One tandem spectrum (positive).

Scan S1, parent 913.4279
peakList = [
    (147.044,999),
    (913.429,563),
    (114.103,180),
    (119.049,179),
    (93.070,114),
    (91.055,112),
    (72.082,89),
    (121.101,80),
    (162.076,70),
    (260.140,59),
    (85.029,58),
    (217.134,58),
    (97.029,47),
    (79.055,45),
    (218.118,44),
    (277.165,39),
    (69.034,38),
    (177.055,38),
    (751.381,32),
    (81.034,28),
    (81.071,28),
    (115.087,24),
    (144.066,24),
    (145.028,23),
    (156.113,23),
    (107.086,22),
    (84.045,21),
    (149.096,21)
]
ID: Low-mass fragments fit 162.076 C6H12NO4+, 121.101 C9H13+, 114.103 C5H12N3+, 93.070 C7H9+, 91.055 C7H7+. Collision energy 27.5.

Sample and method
Species named by the depositors: Albizia julibrissin
Mass spectrometer: Q Exactive
Title: Reference metabolome of Albizia julibrissin, several tissues, redundant spectra removed
